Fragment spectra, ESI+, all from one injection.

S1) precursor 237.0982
57.0333 200 (C3H5O+) / 85.0645 258 (C5H9O+) / 120.0804 53 (C8H10N+) / 137.0456 57 (C5H5N4O+) / 149.0959 41 /
153.0405 1000 (C5H5N4O2+) / 154.0245 60 (C5H4N3O3+) / 177.0908 44 / 191.1179 111 / 219.1127 50 /
219.1490 70 / 237.0982 364 (C10H13N4O3+ precursor)
ID: C10H13N4O3+; most likely C10H12N4O3 as [M+H]+. No structure assigned. This scan alone may not settle the call. (p = 0.72). RT = 2.8 min

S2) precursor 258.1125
55.0177 10 (C3H3O+) / 58.0650 18 (C3H8N+) / 69.0695 70 (C5H9+) / 70.0648 116 (C4H8N+) / 72.0805 36 (C4H10N+) /
84.0440 26 (C4H6NO+) / 86.0961 63 / 99.0437 9 (C5H7O2+) / 99.0801 9 (C6H11O+) / 100.0754 10 (C5H10NO+) /
112.0754 16 (C6H10NO+) / 113.0791 10 / 115.0748 12 (C6H11O2+) / 124.0757 12 (C7H10NO+) / 126.0911 15 (C7H12NO+) /
130.0860 38 / 135.0800 10 (C9H11O+) / 144.0652 83 (C6H10NO3+) / 170.0809 9 (C8H12NO3+) / 170.1172 12 /
181.0882 29 (C13H11N+•) / 183.1567 20 / 198.0759 46 / 198.2041 19 / 200.1642 18 /
201.1675 52 / 212.0917 19 / 212.1065 46 (C14H14NO+) / 212.1278 123 / 212.1838 14 /
214.1223 151 (C14H16NO+) / 230.1177 9 (C14H16NO2+) / 240.1016 87 (C15H14NO2+) / 240.1229 12 / 240.1588 12 /
258.1122 1000 (C15H16NO3+ precursor)
ID: C15H16NO3+; most likely C15H15NO3 as [M+H]+. No structure assigned. (p = 0.80). RT = 2.8 min

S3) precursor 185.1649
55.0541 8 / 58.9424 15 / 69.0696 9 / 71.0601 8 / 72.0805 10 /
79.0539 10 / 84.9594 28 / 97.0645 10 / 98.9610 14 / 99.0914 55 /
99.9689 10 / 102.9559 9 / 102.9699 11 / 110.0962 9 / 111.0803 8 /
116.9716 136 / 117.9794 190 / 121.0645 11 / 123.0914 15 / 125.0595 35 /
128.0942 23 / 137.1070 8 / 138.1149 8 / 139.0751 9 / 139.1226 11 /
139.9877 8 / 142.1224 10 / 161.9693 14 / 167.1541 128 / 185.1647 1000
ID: Precursor loses H2O to 167.1541. By mass alone: 167.1541 C10H19N2+, 142.1224 C8H16NO+, 139.1226 C8H15N2+, 99.0914 C5H11N2+, 97.0645 C6H9O+, 72.0805 C4H10N+. RT = 2.9 min

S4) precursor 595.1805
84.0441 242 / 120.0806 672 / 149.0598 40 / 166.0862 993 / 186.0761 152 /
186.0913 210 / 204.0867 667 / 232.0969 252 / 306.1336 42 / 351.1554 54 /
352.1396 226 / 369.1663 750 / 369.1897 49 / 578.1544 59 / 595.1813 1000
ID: By mass alone: 166.0862 C9H12NO2+, 120.0806 C8H10N+, 84.0441 C4H6NO+. Formula candidates: C31H36BrN2O5+, score 0.09. RT = 2.9 min

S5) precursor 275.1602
72.0805 154 (C4H10N+) / 73.0839 62 / 84.0441 824 (C4H6NO+) / 85.0475 386 / 86.0962 1000 (C5H12N+) /
87.0995 628 / 116.0704 78 (C5H10NO2+) / 117.0736 43 / 132.1018 625 (C6H14NO2+) / 133.1051 557 /
144.0654 254 (C6H10NO3+) / 145.0687 256 / 199.1157 121 / 213.1315 87 / 259.1370 240
ID: C12H23N2O5+; most likely C12H22N2O5 as [M+H]+. No structure assigned. Likely class: Carboxylic acids and derivatives. This scan alone may not settle the call. (p = 0.93). RT = 2.9 min.
Possible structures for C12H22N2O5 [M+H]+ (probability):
- 13% COC(=O)C(N)CCC(=O)NC(C(=O)OC)C(C)C (in silico)
- 87% other

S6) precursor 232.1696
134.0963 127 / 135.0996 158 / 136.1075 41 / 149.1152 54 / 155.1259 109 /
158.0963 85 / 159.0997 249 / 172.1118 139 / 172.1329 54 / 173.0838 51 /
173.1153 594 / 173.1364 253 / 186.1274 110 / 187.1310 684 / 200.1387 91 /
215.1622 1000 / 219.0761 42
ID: The ion is C15H22NO+. This scan alone may not settle the call. Some main peaks are unassigned, so the spectrum may be mixed. RT = 2.9 min

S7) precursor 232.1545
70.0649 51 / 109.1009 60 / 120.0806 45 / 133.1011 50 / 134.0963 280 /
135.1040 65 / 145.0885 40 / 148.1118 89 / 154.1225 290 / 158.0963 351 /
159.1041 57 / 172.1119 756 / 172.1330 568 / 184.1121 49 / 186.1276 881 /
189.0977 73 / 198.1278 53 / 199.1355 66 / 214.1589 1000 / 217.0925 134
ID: The ion is C11H22NO4+. RT = 3.0 min

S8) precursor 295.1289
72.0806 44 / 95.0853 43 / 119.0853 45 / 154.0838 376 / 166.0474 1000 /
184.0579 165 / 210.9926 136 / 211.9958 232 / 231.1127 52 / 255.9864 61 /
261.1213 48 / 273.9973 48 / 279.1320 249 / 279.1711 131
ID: The ion is C14H19N2O5+. Another ion of the same compound would help confirm this. Some main peaks are unassigned, so the spectrum may be mixed. RT = 3.0 min

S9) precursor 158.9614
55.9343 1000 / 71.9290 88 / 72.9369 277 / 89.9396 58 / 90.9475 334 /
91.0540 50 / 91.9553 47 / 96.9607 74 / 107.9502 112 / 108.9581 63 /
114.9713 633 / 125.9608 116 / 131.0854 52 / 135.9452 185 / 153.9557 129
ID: Likely inorganic or metal-containing ion. (p = 0.80). RT = 3.0 min

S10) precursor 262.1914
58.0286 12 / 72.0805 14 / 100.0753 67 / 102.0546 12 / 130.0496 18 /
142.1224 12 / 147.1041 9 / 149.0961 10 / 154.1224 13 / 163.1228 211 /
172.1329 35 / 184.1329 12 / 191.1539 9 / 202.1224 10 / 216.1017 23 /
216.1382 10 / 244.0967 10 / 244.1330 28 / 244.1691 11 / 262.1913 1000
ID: By mass alone: 163.1228 C10H15N2+, 154.1224 C9H16NO+, 142.1224 C8H16NO+, 100.0753 C5H10NO+, 72.0805 C4H10N+, 58.0286 C2H4NO+. Formula candidates: C15H24N3O+, score 0.22. RT = 3.0 min

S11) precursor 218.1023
71.0490 77 (C4H7O+) / 84.0442 394 (C4H6NO+) / 95.0854 66 (C7H11+) / 98.0599 114 (C5H8NO+) / 99.0439 667 (C5H7O2+) /
116.0705 283 (C5H10NO2+) / 123.0803 99 (C8H11O+) / 125.0597 69 (C7H9O2+) / 127.0753 118 (C7H11O2+) / 137.0960 94 /
141.0909 80 (C8H13O2+) / 144.0654 549 (C6H10NO3+) / 155.1066 189 / 158.0811 78 (C7H12NO3+) / 165.0909 214 /
176.0916 51 (C7H14NO4+) / 183.1015 1000
ID: C9H16NO5+; most likely C9H15NO5 as [M+H]+. No structure assigned. Likely class: Carboxylic acids and derivatives. (p = 0.97). RT = 3.0 min.
Possible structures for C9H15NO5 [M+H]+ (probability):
- 45% dimethyl (2S)-2-acetamidopentanedioate, COC(=O)CCC(NC(C)=O)C(=O)OC
- 16% 2-(butanoylamino)pentanedioic acid, CCCC(=O)NC(CCC(=O)O)C(=O)O
- 39% other

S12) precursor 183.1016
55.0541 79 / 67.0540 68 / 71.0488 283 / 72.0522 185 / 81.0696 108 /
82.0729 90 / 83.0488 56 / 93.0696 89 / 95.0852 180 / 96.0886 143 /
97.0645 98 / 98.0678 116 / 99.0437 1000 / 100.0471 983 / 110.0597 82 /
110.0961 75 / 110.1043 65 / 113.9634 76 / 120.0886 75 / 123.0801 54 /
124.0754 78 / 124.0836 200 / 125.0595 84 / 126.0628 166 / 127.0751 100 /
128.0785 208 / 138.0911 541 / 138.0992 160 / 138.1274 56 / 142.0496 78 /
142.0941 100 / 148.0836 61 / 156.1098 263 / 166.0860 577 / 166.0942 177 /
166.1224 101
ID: The ion is C10H15O3+. May be an in-source fragment. Some main peaks are unassigned, so the spectrum may be mixed. RT = 3.1 min

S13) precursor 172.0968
55.0541 58 (C4H7+) / 70.0648 1000 (C4H8N+) / 71.9290 141 / 72.9368 43 / 89.9396 130 /
98.0597 98 (C5H8NO+) / 107.9501 274 / 112.0754 482 (C6H10NO+) / 125.9607 263 / 126.1274 111 /
130.0860 149 (C6H12NO2+) / 130.9662 306 / 140.0703 55 (C7H10NO2+) / 148.9767 397 / 172.0964 63 (C8H14NO3+ precursor)
ID: C8H14NO3+; most likely C8H13NO3 as [M+H]+. No structure assigned. (p = 0.85). RT = 3.1 min

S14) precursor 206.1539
67.0541 92 (C5H7+) / 79.0539 102 (C6H7+) / 81.0699 73 (C6H9+) / 91.0540 177 (C7H7+) / 93.0695 98 (C7H9+) /
95.0854 90 (C7H11+) / 105.0696 211 (C8H9+) / 106.0650 74 (C7H8N+) / 107.0853 81 (C8H11+) / 119.0853 246 (C9H11+) /
120.0806 111 (C8H10N+) / 121.0648 76 (C8H9O+) / 123.0801 102 (C8H11O+) / 133.0644 84 (C9H9O+) / 133.1009 172 (C10H13+) /
136.0753 91 (C8H10NO+) / 137.0593 92 / 143.0854 89 (C11H11+) / 147.0802 220 (C10H11O+) / 147.1166 114 (C11H15+) /
148.0755 83 (C9H10NO+) / 149.0960 228 (C10H13O+) / 150.0787 427 / 151.0946 82 / 161.0959 200 (C11H13O+) /
162.1275 189 (C11H16N+) / 164.0943 80 / 165.0909 85 / 172.1118 89 (C12H14N+) / 179.0813 1000 /
179.1063 78 / 179.1537 73 / 189.0910 119 / 189.1020 700 / 189.1466 112 /
190.1224 728 (C12H16NO+)
ID: The ion is C13H20NO+. Another ion of the same compound would help confirm this. (p = 0.95). RT = 3.1 min

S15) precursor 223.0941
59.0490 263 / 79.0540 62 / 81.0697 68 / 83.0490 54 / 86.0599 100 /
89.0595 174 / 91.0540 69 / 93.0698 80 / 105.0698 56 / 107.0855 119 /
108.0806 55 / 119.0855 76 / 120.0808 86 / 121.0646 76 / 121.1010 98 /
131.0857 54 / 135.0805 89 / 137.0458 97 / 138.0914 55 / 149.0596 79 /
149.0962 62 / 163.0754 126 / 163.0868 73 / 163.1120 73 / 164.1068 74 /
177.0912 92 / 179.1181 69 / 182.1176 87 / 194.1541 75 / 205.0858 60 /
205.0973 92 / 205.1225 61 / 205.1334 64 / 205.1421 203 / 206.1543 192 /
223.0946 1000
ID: By mass alone: 137.0458 C5H5N4O+, 121.1010 C9H13+, 120.0808 C8H10N+, 107.0855 C8H11+, 93.0698 C7H9+, 89.0595 C4H9O2+, 86.0599 C4H8NO+, 83.0490 C5H7O+, 81.0697 C6H9+, 79.0540 C6H7+, 59.0490 C3H7O+. RT = 3.1 min

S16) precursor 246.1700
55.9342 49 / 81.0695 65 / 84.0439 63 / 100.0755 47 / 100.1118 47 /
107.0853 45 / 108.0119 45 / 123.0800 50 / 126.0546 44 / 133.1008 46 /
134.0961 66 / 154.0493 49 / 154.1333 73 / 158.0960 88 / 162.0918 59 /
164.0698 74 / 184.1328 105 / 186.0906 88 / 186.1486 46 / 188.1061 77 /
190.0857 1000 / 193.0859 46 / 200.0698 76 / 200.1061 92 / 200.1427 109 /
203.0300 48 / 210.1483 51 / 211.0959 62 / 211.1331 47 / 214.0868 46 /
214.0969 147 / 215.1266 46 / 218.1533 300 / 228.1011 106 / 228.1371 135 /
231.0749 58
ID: Tentative composition C12H24NO4+. This scan alone may not settle the call. RT = 3.1 min

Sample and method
MS platform: Orbitrap Fusion Lumos
Sample metadata: method: positive mode, MS2, Orbitrap Fusion Lumos; material: algal extract
Study: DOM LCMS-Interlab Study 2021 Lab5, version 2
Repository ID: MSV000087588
